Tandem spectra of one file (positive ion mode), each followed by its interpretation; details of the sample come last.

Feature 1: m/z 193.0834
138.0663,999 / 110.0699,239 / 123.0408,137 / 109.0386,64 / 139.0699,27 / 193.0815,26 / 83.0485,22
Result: Ion formula probably C7H9N6O+. Another ion of the same compound would help confirm this. Retention 0.6 min.

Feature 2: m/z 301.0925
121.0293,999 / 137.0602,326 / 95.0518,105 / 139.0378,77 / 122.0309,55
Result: Neutral losses: C6H12O6 to 121.0293. Fragments with one fitting formula: 137.0602 C8H9O2+. Retention 1.0 min.

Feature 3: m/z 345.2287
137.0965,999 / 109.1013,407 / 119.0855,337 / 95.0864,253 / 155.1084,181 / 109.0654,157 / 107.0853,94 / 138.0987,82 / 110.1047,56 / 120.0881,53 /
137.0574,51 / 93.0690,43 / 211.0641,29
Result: Fragments with one fitting formula: 137.0965 C9H13O+, 119.0855 C9H11+, 109.1013 C8H13+. Ranked ion formulas (unconfirmed): C19H29N4O2+ (score 0.40, explains 56%). Retention 1.1 min.

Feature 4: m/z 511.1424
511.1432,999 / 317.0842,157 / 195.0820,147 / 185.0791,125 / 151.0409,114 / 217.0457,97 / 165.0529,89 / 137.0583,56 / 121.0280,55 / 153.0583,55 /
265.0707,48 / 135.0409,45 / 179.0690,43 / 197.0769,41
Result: Composition C21H28NaO13+; not identified further. This scan alone may not settle the call. Retention 3.3 min.

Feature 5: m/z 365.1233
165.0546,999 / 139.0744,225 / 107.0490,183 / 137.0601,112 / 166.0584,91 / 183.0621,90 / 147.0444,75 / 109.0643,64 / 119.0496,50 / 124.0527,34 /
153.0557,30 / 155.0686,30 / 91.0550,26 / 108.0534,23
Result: Peaks explained: 165.0546 C9H9O3+, 139.0744 C8H11O2+, 107.0490 C7H7O+. Ion formula probably C18H21O8+. Retention 3.3 min.

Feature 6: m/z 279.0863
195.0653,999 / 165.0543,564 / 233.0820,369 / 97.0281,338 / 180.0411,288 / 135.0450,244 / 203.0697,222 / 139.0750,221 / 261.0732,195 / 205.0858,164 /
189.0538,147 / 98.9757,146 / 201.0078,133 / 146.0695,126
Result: Neutral losses: CH2O2 to 233.0820, C2H2O3 to 205.0858. Main product ions: 195.0653 C10H11O4+, 165.0543 C9H9O3+, 97.0281 C5H5O2+. Ion C14H15O6+, likely [M+H]+ of C14H14O6; structure open. Retention 3.4 min.

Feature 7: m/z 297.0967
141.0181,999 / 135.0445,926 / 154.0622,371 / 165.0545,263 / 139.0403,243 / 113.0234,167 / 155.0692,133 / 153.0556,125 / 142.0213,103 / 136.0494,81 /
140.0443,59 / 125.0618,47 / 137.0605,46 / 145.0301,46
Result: Neutral losses: C5H8O4 to 165.0545, C6H10O5 to 135.0445. Assigned ions: 165.0545 C9H9O3+, 141.0181 C6H5O4+, 135.0445 C8H7O2+. Ion formula probably C14H17O7+. Retention 3.7 min.

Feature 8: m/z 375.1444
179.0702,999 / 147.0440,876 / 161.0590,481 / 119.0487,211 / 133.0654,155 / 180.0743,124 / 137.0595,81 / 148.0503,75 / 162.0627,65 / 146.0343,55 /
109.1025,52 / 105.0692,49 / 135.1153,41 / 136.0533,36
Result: Assigned ions: 179.0702 C10H11O3+, 161.0590 C10H9O2+, 147.0440 C9H7O2+. Ion C20H23O7+, likely [M+H]+ of C20H22O7; structure open. Retention 4.1 min.
Chance of each structure for C20H22O7 [M+H]+: 0.21 Erythro-Guaiacylglycerol-beta-coniferyl aldehyde ether, COc1cc(C(O)C(CO)Oc2ccc(C=CC=O)cc2OC)ccc1O | 0.12 COc1cc(C(O)C(O)COc2ccc(C=CC=O)cc2OC)ccc1O | 0.67 none of these

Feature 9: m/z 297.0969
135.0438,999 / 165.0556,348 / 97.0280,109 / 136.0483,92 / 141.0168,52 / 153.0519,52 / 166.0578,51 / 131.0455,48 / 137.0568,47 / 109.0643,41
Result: Neutral losses: C5H8O4 to 165.0556, C6H10O5 to 135.0438. Retention 4.3 min.

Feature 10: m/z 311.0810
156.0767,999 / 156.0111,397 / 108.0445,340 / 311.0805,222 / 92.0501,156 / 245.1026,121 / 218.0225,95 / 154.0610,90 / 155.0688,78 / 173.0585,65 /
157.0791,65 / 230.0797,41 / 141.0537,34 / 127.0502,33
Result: Fragments: 156.0767 C6H10N3O2+, 156.0111 C6H6NO2S+. Likely Sulfadimethoxine, COc1cc(NS(=O)(=O)c2ccc(N)cc2)nc(OC)n1 (C12H14N4O4S, [M+H]+). Likely class: Benzene and substituted derivatives. Retention 4.4 min.
Chance of each structure for C12H14N4O4S [M+H]+: 0.79 Sulfadimethoxine, COc1cc(NS(=O)(=O)c2ccc(N)cc2)nc(OC)n1 | 0.09 sulphamoprine, COc1cc(OC)nc(NS(=O)(=O)c2ccc(N)cc2)n1 | 0.05 Sulfadoxine, COc1ncnc(NS(=O)(=O)c2ccc(N)cc2)c1OC | 0.07 none of these

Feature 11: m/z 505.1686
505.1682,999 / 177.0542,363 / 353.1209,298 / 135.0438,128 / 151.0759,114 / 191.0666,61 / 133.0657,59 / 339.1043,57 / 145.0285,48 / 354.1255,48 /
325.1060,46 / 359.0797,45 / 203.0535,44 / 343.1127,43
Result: Neutral losses: C6H12O6 to 325.1060. Assigned ions: 353.1209 C15H22NaO8+, 177.0542 C10H9O3+, 135.0438 C8H7O2+. Tentatively 6-o-(4-methoxybenzoyl)ajugol, COc1ccc(C(=O)OC2CC(C)(O)C3C(OC4OC(CO)C(O)C(O)C4O)OC=CC23)cc1 or a related isomer (C23H30O11, [M+Na]+). Likely class: Prenol lipids. Retention 4.4 min.
Chance of each structure for C23H30O11 [M+Na]+: 0.35 6-o-(4-methoxybenzoyl)ajugol, COc1ccc(C(=O)OC2CC(C)(O)C3C(OC4OC(CO)C(O)C(O)C4O)OC=CC23)cc1 | 0.65 none of these

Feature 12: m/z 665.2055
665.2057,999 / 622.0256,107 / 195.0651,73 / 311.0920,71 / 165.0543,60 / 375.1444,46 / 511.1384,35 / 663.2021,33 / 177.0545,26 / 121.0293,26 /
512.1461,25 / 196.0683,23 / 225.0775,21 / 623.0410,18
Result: Ion C29H38NaO16+, likely [M+Na]+ of C29H38O16; structure open. Another ion of the same compound would help confirm this. Retention 4.5 min.

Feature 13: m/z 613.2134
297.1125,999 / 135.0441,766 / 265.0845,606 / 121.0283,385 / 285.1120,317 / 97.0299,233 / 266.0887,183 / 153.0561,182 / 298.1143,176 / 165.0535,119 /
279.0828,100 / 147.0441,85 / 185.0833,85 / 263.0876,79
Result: Tentatively COc1ccc(C(=O)OCC2(O)COC(OCC3OC(Oc4cc(OC)c(OC)c(OC)c4)C(O)C(O)C3O)C2O)cc1 or a related isomer (C28H36O15, [M+H]+). This scan alone may not settle the call. Retention 4.7 min.
Chance of each structure for C28H36O15 [M+H]+: 0.39 COc1ccc(C(=O)OCC2(O)COC(OCC3OC(Oc4cc(OC)c(OC)c(OC)c4)C(O)C(O)C3O)C2O)cc1 | 0.61 none of these

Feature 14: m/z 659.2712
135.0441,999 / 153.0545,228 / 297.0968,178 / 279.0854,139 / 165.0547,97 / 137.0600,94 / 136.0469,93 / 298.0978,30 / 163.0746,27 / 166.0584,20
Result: Peaks explained: 297.0968 C14H17O7+, 279.0854 C14H15O6+, 165.0547 C9H9O3+, 153.0545 C8H9O3+, 137.0600 C8H9O2+, 135.0441 C8H7O2+. Tentatively COc1ccc(C(=O)OCC2OC(Oc3ccc(CC(CO)C(CO)Cc4ccc(O)c(OC)c4)cc3OC)C(O)C(O)C2O)cc1 or a related isomer (C34H42O13, [M+H]+). Likely class: Lignan glycosides. Retention 4.8 min.
Chance of each structure for C34H42O13 [M+H]+: 0.39 COc1ccc(C(=O)OCC2OC(Oc3ccc(CC(CO)C(CO)Cc4ccc(O)c(OC)c4)cc3OC)C(O)C(O)C2O)cc1 | 0.03 COc1ccc(C(=O)OCC2OC(OCC(Cc3ccc(O)c(OC)c3)C(CO)Cc3ccc(O)c(OC)c3)C(O)C(O)C2O)cc1 (in silico) | 0.58 none of these

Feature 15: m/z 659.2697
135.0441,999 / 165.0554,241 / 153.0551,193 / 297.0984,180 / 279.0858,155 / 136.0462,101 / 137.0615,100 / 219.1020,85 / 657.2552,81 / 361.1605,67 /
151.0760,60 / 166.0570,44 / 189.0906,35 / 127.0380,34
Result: Main product ions: 279.0858 C14H15O6+, 165.0554 C9H9O3+, 153.0551 C8H9O3+, 135.0441 C8H7O2+. Tentatively COc1ccc(C(=O)OCC2OC(Oc3ccc(CC(CO)C(CO)Cc4ccc(O)c(OC)c4)cc3OC)C(O)C(O)C2O)cc1 or a related isomer (C34H42O13, [M+H]+). Retention 4.9 min.
Chance of each structure for C34H42O13 [M+H]+: 0.39 COc1ccc(C(=O)OCC2OC(Oc3ccc(CC(CO)C(CO)Cc4ccc(O)c(OC)c4)cc3OC)C(O)C(O)C2O)cc1 | 0.03 COc1ccc(C(=O)OCC2OC(OCC(Cc3ccc(O)c(OC)c3)C(CO)Cc3ccc(O)c(OC)c3)C(O)C(O)C2O)cc1 (in silico) | 0.58 none of these

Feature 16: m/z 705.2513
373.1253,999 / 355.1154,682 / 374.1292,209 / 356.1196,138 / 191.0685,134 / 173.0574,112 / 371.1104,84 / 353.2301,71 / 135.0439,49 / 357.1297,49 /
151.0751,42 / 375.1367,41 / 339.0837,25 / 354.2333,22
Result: Ion formula probably C36H42NaO13+. Another ion of the same compound would help confirm this. Retention 5.2 min.

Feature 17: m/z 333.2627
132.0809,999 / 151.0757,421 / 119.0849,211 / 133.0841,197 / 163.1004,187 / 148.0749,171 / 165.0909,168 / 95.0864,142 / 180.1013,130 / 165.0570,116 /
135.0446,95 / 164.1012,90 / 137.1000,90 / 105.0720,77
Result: Composition C18H37O5+; not identified further. This scan alone may not settle the call. Some main peaks are unassigned, so the spectrum may be mixed. Retention 5.2 min.

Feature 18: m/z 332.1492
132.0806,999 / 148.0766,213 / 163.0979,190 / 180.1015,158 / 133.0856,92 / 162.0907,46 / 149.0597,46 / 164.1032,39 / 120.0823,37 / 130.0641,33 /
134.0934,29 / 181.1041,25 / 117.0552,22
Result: Main product ions: 180.1015 C10H14NO2+, 148.0766 C9H10NO+, 132.0806 C9H10N+. Ion C18H22NO5+, likely [M+H]+ of C18H21NO5; structure open. Retention 5.4 min.

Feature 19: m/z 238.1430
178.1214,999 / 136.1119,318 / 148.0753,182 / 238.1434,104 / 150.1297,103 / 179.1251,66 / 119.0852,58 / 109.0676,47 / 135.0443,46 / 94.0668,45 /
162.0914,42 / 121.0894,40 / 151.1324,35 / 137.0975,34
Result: Neutral losses: C2H4O2 to 178.1214. Composition C13H20NO3+; not identified further. This scan alone may not settle the call. Retention 5.4 min.

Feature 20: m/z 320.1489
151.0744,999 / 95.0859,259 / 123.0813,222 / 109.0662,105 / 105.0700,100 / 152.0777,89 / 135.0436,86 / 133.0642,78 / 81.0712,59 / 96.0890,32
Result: Fragments with one fitting formula: 105.0700 C8H9+, 95.0859 C7H11+. Retention 5.5 min.

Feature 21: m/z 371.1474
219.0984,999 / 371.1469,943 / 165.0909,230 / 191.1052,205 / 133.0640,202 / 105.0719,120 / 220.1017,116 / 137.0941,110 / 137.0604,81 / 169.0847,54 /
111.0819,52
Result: Main product ions: 219.0984 C11H16NaO3+, 165.0909 C10H13O2+, 137.0941 C7H14NaO+, 133.0640 C9H9O+. Ion formula probably C19H24NaO6+. Retention 6.0 min.

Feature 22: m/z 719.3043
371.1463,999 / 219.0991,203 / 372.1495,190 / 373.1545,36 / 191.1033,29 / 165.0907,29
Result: Peaks explained: 371.1463 C19H24NaO6+, 219.0991 C11H16NaO3+. Ion formula probably C38H48NaO12+. Retention 6.1 min.

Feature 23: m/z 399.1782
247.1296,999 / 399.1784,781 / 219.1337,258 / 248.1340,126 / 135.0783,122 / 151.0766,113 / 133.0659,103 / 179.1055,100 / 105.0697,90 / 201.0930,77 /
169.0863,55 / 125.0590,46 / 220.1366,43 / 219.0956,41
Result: Peaks explained: 247.1296 C13H20NaO3+, 169.0863 C9H13O3+, 135.0783 C7H12NaO+, 105.0697 C8H9+. Ion C21H28NaO6+, likely [M+Na]+ of C21H28O6; structure open. Retention 6.7 min.

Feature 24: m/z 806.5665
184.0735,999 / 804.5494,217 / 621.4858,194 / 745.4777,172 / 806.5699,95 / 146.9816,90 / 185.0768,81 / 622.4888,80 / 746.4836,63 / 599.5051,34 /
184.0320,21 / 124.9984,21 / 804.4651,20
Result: Ion formula probably C44H82NNaO8P+. This scan alone may not settle the call. Retention 10.4 min.

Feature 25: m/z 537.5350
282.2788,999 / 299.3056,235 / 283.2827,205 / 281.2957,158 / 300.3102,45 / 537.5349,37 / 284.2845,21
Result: Main product ions: 299.3056 C18H39N2O+, 282.2788 C18H36NO+, 281.2957 C18H37N2+. Tentatively N-[2-(hexadecanoylamino)ethyl]hexadecanamide, CCCCCCCCCCCCCCCC(=O)NCCNC(=O)CCCCCCCCCCCCCCC or a related isomer (C34H68N2O2, [M+H]+). Likely class: Fatty Acyls. Retention 12.0 min.
Chance of each structure for C34H68N2O2 [M+H]+: 0.68 N-[2-(hexadecanoylamino)ethyl]hexadecanamide, CCCCCCCCCCCCCCCC(=O)NCCNC(=O)CCCCCCCCCCCCCCC | 0.32 none of these

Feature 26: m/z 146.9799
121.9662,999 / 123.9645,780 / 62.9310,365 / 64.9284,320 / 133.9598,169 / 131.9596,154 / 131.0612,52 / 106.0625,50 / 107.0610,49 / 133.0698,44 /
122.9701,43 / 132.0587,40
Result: Reads as inorganic or metal-containing ion. Retention 13.2 min.

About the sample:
Source given for the study: food metagenome
Mass spectrometer: maXis
Method: dilution 5x
Material: lapacho
Project: GFOP - subsets - Qemistree
Tags: food, global foodomics
